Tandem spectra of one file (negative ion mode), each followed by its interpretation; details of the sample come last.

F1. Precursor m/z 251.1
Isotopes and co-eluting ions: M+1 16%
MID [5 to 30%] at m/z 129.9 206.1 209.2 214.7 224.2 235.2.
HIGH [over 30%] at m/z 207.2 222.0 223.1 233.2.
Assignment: Composition C16H11O3-; not identified further. A better scan would help confirm this. RT 76.0 min. Collision energy 35.

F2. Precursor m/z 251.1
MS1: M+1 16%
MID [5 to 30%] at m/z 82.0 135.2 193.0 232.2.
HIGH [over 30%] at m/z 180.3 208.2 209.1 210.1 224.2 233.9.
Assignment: Composition C16H11O3-; not identified further. A better scan would help confirm this. RT 76.0 min. Collision energy 35.

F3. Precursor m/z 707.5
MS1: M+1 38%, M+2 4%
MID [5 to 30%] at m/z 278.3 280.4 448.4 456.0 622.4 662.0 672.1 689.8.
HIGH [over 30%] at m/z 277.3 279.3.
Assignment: Ion formula probably C40H68O8P-. The call may need more than this one scan. RT 76.0 min. Collision energy 35.

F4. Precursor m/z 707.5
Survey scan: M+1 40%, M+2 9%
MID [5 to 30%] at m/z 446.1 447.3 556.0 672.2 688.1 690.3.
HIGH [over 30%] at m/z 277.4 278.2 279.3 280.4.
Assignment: Ion formula probably C40H68O8P-. The call may need more than this one scan. RT 76.1 min. Collision energy 35.

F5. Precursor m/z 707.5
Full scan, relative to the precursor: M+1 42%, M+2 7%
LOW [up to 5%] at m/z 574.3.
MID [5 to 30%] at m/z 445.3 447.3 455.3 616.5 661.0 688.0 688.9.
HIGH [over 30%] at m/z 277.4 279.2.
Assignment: Ion formula probably C40H68O8P-. The call may need more than this one scan. RT 76.2 min. Collision energy 35.

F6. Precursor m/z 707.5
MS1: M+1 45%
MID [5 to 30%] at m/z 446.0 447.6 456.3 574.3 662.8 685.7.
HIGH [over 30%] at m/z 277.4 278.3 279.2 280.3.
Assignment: Ion formula probably C40H68O8P-. The call may need more than this one scan. RT 76.4 min. Collision energy 35.

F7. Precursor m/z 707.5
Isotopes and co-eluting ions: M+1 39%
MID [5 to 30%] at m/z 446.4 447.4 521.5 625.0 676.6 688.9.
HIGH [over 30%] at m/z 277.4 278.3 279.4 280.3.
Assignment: Ion formula probably C40H68O8P-. The call may need more than this one scan. RT 76.5 min. Collision energy 35.

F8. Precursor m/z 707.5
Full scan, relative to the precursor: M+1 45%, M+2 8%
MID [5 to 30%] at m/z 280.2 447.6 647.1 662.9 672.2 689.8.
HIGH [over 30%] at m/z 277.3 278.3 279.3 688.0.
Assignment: Ion formula probably C40H68O8P-. The call may need more than this one scan. RT 76.5 min. Collision energy 35.

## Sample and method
Mass spectrometer: LTQ-FT (Thermo Fisher Scientific)
Sample: blank or medium control
Dataset: LC-MS analysis of parsley
